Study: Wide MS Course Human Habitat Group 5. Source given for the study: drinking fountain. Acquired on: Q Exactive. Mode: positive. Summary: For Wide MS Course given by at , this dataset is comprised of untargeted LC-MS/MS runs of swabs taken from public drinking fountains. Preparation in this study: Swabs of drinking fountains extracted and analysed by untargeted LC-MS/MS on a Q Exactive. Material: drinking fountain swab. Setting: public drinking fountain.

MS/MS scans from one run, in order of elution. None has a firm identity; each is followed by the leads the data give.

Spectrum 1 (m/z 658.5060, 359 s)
507.404 16 C31H55O5+
481.351 13 C28H49O6+
467.373 17 C28H51O5+
313.273 53 C19H37O3+
243.122 13 C12H19O5+
227.127 17 C12H19O4+
177.112 20
145.170 14
133.086 62
125.096 22
123.081 29
111.081 13 C7H11O+
109.101 24 C8H13+
107.086 16 C8H11+
100.112 17
97.102 18 C7H13+
95.086 29 C7H11+
89.060 100
87.045 12 C4H7O2+
85.102 32 C6H13+
83.086 18 C6H11+
81.071 27 C6H9+
Assignment: Tentative composition C40H68NO6+.

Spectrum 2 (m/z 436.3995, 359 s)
436.399 10 C24H54NO5+ (precursor)
421.352 23
392.345 10
391.342 34 C22H47O5+ (loss of C2H7N)
239.149 26
195.123 24 C8H19O5+
177.112 15
151.098 4
145.103 5
133.086 63
123.118 4
121.103 5
111.082 5
109.103 7
107.087 5
107.072 6
97.102 5
95.086 10 C7H11+
89.060 100
85.102 28 C6H13+
83.087 5
81.071 10 C6H9+
Assignment: Likely formula C24H50O5 ([M+NH4]+, ion C24H54NO5+).
Ranked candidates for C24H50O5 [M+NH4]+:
50% 2-[2-[2-(2-hexadecoxyethoxy)ethoxy]ethoxy]ethanol, CCCCCCCCCCCCCCCCOCCOCCOCCOCCO
50% other

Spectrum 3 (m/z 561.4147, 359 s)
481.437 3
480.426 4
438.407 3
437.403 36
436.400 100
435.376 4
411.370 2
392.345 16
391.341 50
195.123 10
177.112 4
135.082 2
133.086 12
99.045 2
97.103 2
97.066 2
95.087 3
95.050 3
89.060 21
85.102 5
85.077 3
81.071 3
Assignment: By mass alone: 89.060 C4H9O2+, 85.102 C6H13+. Commonly read as 89.060 (polyethylene glycol unit), though other structures fit.

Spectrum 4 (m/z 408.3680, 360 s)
392.343 11
391.341 42 C22H47O5+ (loss of NH3)
257.044 5
196.126 4
195.123 36 C8H19O5+
177.112 10
153.093 9
151.096 6 C6H15O4+
133.086 45
111.118 3
111.081 6 C7H11O+
109.103 4
109.066 3
107.071 8 C4H11O3+
97.101 5 C7H13+
95.086 6 C7H11+
93.070 4 C7H9+
90.064 4
89.060 100
85.102 16 C6H13+
83.086 7 C6H11+
81.070 4
Assignment: Tentatively 2-[2-[2-(2-tetradecoxyethoxy)ethoxy]ethoxy]ethanol, CCCCCCCCCCCCCCOCCOCCOCCOCCO or a related isomer (C22H46O5, [M+NH4]+). Class: Organooxygen compounds.
Ranked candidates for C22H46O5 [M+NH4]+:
69% 2-[2-[2-(2-tetradecoxyethoxy)ethoxy]ethoxy]ethanol, CCCCCCCCCCCCCCOCCOCCOCCOCCO
31% other

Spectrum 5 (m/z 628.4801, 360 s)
291.159 63 C17H23O4+
183.102 67 C10H15O3+
167.106 68 C10H15O2+
165.091 50 C10H13O2+
149.096 61
133.086 62
125.096 70
121.101 49
112.087 100
111.081 73 C7H11O+
109.101 52 C8H13+
109.065 57 C7H9O+
107.086 53 C8H11+
101.060 98 C5H9O2+
99.045 55
97.102 47 C7H13+
95.086 86 C7H11+
95.050 65 C6H7O+
93.070 46 C7H9+
89.060 83
83.086 61 C6H11+
81.070 96 C6H9+
Assignment: Tentative composition C35H66NO8+.

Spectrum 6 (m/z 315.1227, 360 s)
150.063 12
149.060 100 C9H9O2+
105.034 20 C7H5O+
Assignment: [M+H]+ of C18H18O5; best candidate, uncertain: Diethylene glycol dibenzoate, O=C(OCCOCCOC(=O)c1ccccc1)c1ccccc1.
Ranked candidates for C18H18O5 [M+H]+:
57% Diethylene glycol dibenzoate, O=C(OCCOCCOC(=O)c1ccccc1)c1ccccc1
43% other

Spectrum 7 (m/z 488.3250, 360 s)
447.345 2
393.347 3
392.345 27
391.341 94 C22H47O5+ (loss of H3NO3S)
285.278 4
196.126 4
195.122 42 C8H19O5+
177.112 12 C8H17O4+
151.096 7 C6H15O4+
134.089 3
133.086 47
107.071 7 C4H11O3+
99.117 2
97.102 4 C7H13+
90.063 5
89.060 100 C4H9O2+
85.102 15 C6H13+
83.086 3
Assignment: Likely CCCCCCCCCCCCCCOCCOCCOCCOCCOS(=O)(=O)O or a close isomer (C22H46O8S, [M+NH4]+). Class: Organic sulfuric acids and derivatives.
Ranked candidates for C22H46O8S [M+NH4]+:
74% CCCCCCCCCCCCCCOCCOCCOCCOCCOS(=O)(=O)O
26% other

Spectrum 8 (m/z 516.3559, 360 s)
483.367 7
481.396 8
437.403 24
436.399 71
392.394 8
392.351 19
391.341 100 C22H47O5+
313.274 19
243.158 8 C13H23O4+
227.128 6 C12H19O4+
195.122 26 C8H19O5+
177.112 8 C8H17O4+
133.086 27
123.117 11 C9H15+
109.101 7 C8H13+
109.065 9 C7H9O+
97.102 7 C7H13+
95.086 9 C7H11+
89.060 41 C4H9O2+
85.102 9 C6H13+
83.086 7 C6H11+
81.070 12 C6H9+
Assignment: Tentative composition C24H54NO8S+. This spectrum alone may not be enough to confirm it.

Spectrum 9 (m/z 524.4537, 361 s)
524.454 9 C28H62NO7+ (precursor)
509.404 10
507.425 7 C28H59O7+ (loss of NH3)
479.393 9 C26H55O7+ (loss of C2H7N)
447.346 3
446.265 3
445.260 15
327.201 9
283.174 10 C12H27O7+
221.139 3
209.120 3
177.112 22
133.086 64
117.092 4
111.118 4
97.102 6 C7H13+
95.086 3
89.060 100
87.045 4
85.102 20 C6H13+
83.086 5 C6H11+
81.070 4 C6H9+
Assignment: Likely formula C28H58O7 ([M+NH4]+, ion C28H62NO7+).
Ranked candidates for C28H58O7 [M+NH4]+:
50% CCCCCCCCCCCCCCCCOCCOCCOCCOCCOCCOCCO
50% other

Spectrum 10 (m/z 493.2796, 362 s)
415.330 2
414.327 31
413.323 100 C22H46NaO5+ (loss of SO3)
369.297 12 C20H42NaO4+
133.088 3
95.086 2
89.060 4 C4H9O2+
87.045 2
85.102 2
Assignment: Likely CCCCCCCCCCCCCCOCCOCCOCCOCCOS(=O)(=O)O or a close isomer (C22H46O8S, [M+Na]+). Class: Organic sulfuric acids and derivatives.
Ranked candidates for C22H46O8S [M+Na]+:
74% CCCCCCCCCCCCCCOCCOCCOCCOCCOS(=O)(=O)O
26% other

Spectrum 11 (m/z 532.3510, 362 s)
452.395 2
437.374 3
436.371 28
435.368 81 C24H51O6+ (loss of H3NO3S)
329.305 3
285.279 6 C18H37O2+
240.152 3
239.149 25 C10H23O6+
195.122 4
177.112 13 C8H17O4+
151.096 5 C6H15O4+
134.089 4
133.086 59
117.091 2
111.117 3
107.071 2
99.117 2
97.102 5 C7H13+
90.063 5
89.060 100 C4H9O2+
85.102 18 C6H13+
83.086 4
Assignment: Tentatively CCCCCCCCCCCCCCOCCOCCOCCOCCOCCOS(=O)(=O)O or a related isomer (C24H50O9S, [M+NH4]+). Class: Organic sulfuric acids and derivatives.
Ranked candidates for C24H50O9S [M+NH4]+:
59% CCCCCCCCCCCCCCOCCOCCOCCOCCOCCOS(=O)(=O)O
41% other

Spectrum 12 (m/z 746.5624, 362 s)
447.353 8
227.132 8
177.112 23 C8H17O4+
145.170 16
133.086 75
125.096 11
121.103 8
117.091 16 C6H13O2+
109.102 10 C8H13+
109.066 8
107.086 11 C8H11+
100.112 19
97.103 9
97.066 8
95.086 12 C7H11+
89.060 100 C4H9O2+
87.092 9
87.045 19 C4H7O2+
85.102 27 C6H13+
85.077 52
83.087 8
81.071 12
Assignment: Likely formula C37H76O13 ([M+NH4]+, ion C37H80NO13+). A better scan would help confirm this.
Ranked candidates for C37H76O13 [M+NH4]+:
13% CCCCCCCCCCCCCOCCOCCOCCOCCOCCOCCOCCOCCOCCOCCOCCOCCO
87% other

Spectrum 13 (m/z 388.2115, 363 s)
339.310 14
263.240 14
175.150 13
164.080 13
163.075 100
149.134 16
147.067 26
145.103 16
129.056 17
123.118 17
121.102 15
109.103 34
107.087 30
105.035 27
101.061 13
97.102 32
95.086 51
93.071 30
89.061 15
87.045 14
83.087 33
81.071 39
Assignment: Likely formula C22H26O5 ([M+NH4]+, ion C22H30NO5+).

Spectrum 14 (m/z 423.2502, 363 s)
377.219 5
359.209 8
311.124 5
237.052 14 C8H14O6P+
199.000 7 C4H8O7P+
189.006 5
181.993 6
180.989 100 C4H6O6P+
177.006 4
174.990 5
173.011 4
162.979 20 C4H4O5P+
152.995 19 C3H6O5P+
139.112 5 C9H15O+
135.118 4
123.117 4 C9H15+
121.101 6
109.101 7 C8H13+
107.086 5 C8H11+
95.086 9 C7H11+
89.060 7 C4H9O2+
81.070 7 C6H9+
Assignment: Tentative composition C20H40O7P+.
Ranked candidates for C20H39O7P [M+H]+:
36% dibutyl 2-dibutoxyphosphorylbutanedioate, CCCCOC(=O)CC(C(=O)OCCCC)P(=O)(OCCCC)OCCCC
64% other

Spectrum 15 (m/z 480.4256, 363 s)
480.425 20 C26H58NO6+ (precursor)
465.378 12
447.345 4
436.371 16
435.368 42 C24H51O6+ (loss of C2H7N)
312.298 3
285.278 5
283.175 12
239.149 22 C10H23O6+
195.122 4
177.112 17
151.097 4 C6H15O4+
134.089 4
133.086 71
111.117 4
97.102 5 C7H13+
95.086 4 C7H11+
90.063 4
89.060 100
85.102 18 C6H13+
83.086 5 C6H11+
81.071 3
Assignment: Tentatively 2-[2-[2-[2-(2-hexadecoxyethoxy)ethoxy]ethoxy]ethoxy]ethanol, CCCCCCCCCCCCCCCCOCCOCCOCCOCCOCCO or a related isomer (C26H54O6, [M+NH4]+).
Ranked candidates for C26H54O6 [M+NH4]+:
57% 2-[2-[2-[2-(2-hexadecoxyethoxy)ethoxy]ethoxy]ethoxy]ethanol, CCCCCCCCCCCCCCCCOCCOCCOCCOCCOCCO
43% other

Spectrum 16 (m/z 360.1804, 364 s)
164.079 15
163.075 100 C10H11O2+
149.062 2
131.070 7 C6H11O3+
106.038 3
105.034 40 C7H5O+
95.087 2
87.045 7 C4H7O2+
81.071 2
Assignment: Likely Di(propylene glycol) dibenzoate, CC(COCC(C)OC(=O)c1ccccc1)OC(=O)c1ccccc1 or a close isomer (C20H22O5, [M+NH4]+).
Ranked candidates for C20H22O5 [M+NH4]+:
31% Di(propylene glycol) dibenzoate, CC(COCC(C)OC(=O)c1ccccc1)OC(=O)c1ccccc1
14% 2-(2-benzoyloxypropoxy)propyl benzoate, CC(COC(=O)c1ccccc1)OCC(C)OC(=O)c1ccccc1
6% 2-(1-benzoyloxypropan-2-yloxy)propyl benzoate, CC(COC(=O)c1ccccc1)OC(C)COC(=O)c1ccccc1
4% 3-(3-benzoyloxypropoxy)propyl benzoate, O=C(OCCCOCCCOC(=O)c1ccccc1)c1ccccc1
45% other

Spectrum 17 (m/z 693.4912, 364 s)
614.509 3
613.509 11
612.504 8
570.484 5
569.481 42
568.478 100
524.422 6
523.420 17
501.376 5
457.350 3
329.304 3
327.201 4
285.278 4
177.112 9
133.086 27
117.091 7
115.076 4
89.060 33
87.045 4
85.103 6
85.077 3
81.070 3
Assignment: By mass alone: 117.091 C6H13O2+, 89.060 C4H9O2+. Commonly read as 89.060 (polyethylene glycol unit), though other structures fit.

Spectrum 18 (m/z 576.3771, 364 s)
497.422 3
496.420 8
481.399 3
480.397 22
479.394 60 C26H55O7+ (loss of H3NO3S)
329.304 4 C20H41O3+
285.278 9 C18H37O2+
284.179 3
283.175 17 C12H27O7+
195.122 4
177.112 18 C8H17O4+
134.089 4
133.086 53
117.091 4
112.088 3
111.117 3
97.102 6 C7H13+
90.064 5
89.060 100 C4H9O2+
87.045 3
85.102 17 C6H13+
83.086 4 C6H11+
Assignment: Tentatively CCCCCCCCCCCCCCOCCOCCOCCOCCOCCOCCOS(=O)(=O)O or a related isomer (C26H54O10S, [M+NH4]+). Class: Organic sulfuric acids and derivatives.
Ranked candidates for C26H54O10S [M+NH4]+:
54% CCCCCCCCCCCCCCOCCOCCOCCOCCOCCOCCOS(=O)(=O)O
46% other

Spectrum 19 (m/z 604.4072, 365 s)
526.456 6
525.455 39
524.452 100
481.430 14
480.429 65
479.394 56 C26H55O7+
436.370 5
435.368 34 C24H51O6+
329.304 5 C20H41O3+
285.278 8 C18H37O2+
283.175 14 C12H27O7+
239.148 8 C10H23O6+
177.112 17 C8H17O4+
133.086 45
111.079 4
97.100 6 C7H13+
95.085 5 C7H11+
89.059 62 C4H9O2+
85.101 10 C6H13+
85.075 8
83.085 4
81.069 4
Assignment: Tentative composition C28H62NO10S+. This spectrum alone may not be enough to confirm it.
Ranked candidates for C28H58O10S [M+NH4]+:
36% CCCCCCCCCCCCCCCCOCCOCCOCCOCCOCCOCCOS(=O)(=O)O
64% other

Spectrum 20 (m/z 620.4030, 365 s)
541.450 7
540.447 17
524.423 19
523.420 45 C28H59O8+ (loss of H3NO3S)
457.349 9
329.311 7
327.201 13 C14H31O8+
285.278 9 C18H37O2+
227.128 5 C12H19O4+
221.138 4 C10H21O5+
177.112 20 C8H17O4+
133.086 60
125.098 4
117.091 7 C6H13O2+
111.117 4
97.103 7
97.066 4
90.064 5
89.060 100 C4H9O2+
87.045 4 C4H7O2+
85.102 17 C6H13+
83.086 5 C6H11+
Assignment: Likely CCCCCCCCCCCCCCOCCOCCOCCOCCOCCOCCOCCOS(=O)(=O)O or a close isomer (C28H58O11S, [M+NH4]+). Class: Organic sulfuric acids and derivatives.
Ranked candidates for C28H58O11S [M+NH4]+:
70% CCCCCCCCCCCCCCOCCOCCOCCOCCOCCOCCOCCOS(=O)(=O)O
30% other

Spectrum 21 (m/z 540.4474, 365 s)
524.423 5
523.421 14 C28H59O8+ (loss of NH3)
447.354 3
413.330 3
329.305 3
327.200 9 C14H31O8+
285.279 5 C18H37O2+
177.112 16
134.090 4
133.086 55
117.091 6 C6H13O2+
111.117 4
111.081 4 C7H11O+
107.087 3
97.101 6 C7H13+
95.087 3
90.063 4
89.060 100
87.044 6 C4H7O2+
85.102 20 C6H13+
83.086 5 C6H11+
81.070 4 C6H9+
Assignment: Tentatively CCCCCCCCCCCCCCOCCOCCOCCOCCOCCOCCOCCO or a related isomer (C28H58O8, [M+NH4]+). Class: Organooxygen compounds.
Ranked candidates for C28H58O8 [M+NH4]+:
52% CCCCCCCCCCCCCCOCCOCCOCCOCCOCCOCCOCCO
48% other

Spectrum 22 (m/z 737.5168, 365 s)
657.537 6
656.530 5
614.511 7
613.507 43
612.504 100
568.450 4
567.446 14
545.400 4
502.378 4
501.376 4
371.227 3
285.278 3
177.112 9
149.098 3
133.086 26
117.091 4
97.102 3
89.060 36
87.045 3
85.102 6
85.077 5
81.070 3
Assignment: By mass alone: 89.060 C4H9O2+, 85.102 C6H13+. Commonly read as 89.060 (polyethylene glycol unit), though other structures fit.
